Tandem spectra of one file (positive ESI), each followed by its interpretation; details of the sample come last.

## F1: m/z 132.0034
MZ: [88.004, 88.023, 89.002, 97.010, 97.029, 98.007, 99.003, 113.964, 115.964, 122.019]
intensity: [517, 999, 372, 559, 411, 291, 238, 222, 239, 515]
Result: Formula: undetermined. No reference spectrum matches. Retention 4.1 min.

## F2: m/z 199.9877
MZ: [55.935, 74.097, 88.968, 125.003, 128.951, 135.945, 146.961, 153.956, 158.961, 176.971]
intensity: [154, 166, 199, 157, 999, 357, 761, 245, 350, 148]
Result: Reads as inorganic or metal-containing ion. Retention 4.1 min.

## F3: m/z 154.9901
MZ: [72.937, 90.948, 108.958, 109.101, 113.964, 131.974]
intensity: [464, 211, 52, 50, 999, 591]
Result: Reads as inorganic or metal-containing ion. Retention 4.0 min.

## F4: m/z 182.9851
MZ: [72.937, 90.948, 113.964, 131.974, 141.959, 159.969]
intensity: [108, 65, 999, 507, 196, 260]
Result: Reads as inorganic or metal-containing ion. Retention 4.0 min.

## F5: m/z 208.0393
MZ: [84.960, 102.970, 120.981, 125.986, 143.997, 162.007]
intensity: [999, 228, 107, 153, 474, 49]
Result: Probably not a sample metabolite as such: calcium adduct ion, CaC7H10N3O2+. Retention 4.1 min.

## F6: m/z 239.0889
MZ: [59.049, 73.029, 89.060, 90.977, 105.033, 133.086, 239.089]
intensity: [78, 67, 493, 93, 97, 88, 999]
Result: Tentative composition C10H16NaO5+. This ion alone may not settle the call. Retention 4.0 min.
Fragment ions: m/z 59.049 C3H7O+ | m/z 73.029 C3H5O2+ | m/z 89.060 C4H9O2+ | m/z 105.033 C7H5O+ | m/z 133.086 C6H13O3+ | m/z 239.089 C10H16NaO5+ (precursor)

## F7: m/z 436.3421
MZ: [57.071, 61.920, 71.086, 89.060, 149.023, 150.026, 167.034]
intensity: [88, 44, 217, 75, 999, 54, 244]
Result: C26H46NO4+; most likely C26H42O4 as [M+NH4]+. No structure assigned. Likely class: Benzene and substituted derivatives. Retention 3.9 min.
Fragment ions: m/z 57.071 C4H9+ | m/z 71.086 C5H11+ | m/z 149.023 C8H5O3+ | m/z 167.034 C8H7O4+
Candidates for C26H42O4 [M+NH4]+, with the chance of each: Dinonyl phthalate, CCCCCCCCCOC(=O)c1ccccc1C(=O)OCCCCCCCCC 11% | Octyl decyl phthalate, CCCCCCCCCCOC(=O)c1ccccc1C(=O)OCCCCCCCC 5% | 1-O-heptyl 2-O-undecyl benzene-1,2-dicarboxylate, CCCCCCCCCCCOC(=O)c1ccccc1C(=O)OCCCCCCC 4% | bis(2-ethylheptyl) benzene-1,2-dicarboxylate, CCCCCC(CC)COC(=O)c1ccccc1C(=O)OCC(CC)CCCCC 3% | something else 77%

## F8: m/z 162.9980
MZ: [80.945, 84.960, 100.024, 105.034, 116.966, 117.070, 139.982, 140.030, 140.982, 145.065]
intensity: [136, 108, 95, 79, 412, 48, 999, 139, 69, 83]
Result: Reads as inorganic or metal-containing ion. Retention 3.9 min.

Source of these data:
Mass spectrometer: Q Exactive
Study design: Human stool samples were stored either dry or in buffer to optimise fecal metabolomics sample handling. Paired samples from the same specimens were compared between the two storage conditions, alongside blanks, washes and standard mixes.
Run type: blank
Method: C18 RP UHPLC positive, Q Exactive
Title: Neurogerm Core buffer-stored samples.
Tags: GNPS, Metabolomics, Stool, Feces, Buffered, Optimization
MassIVE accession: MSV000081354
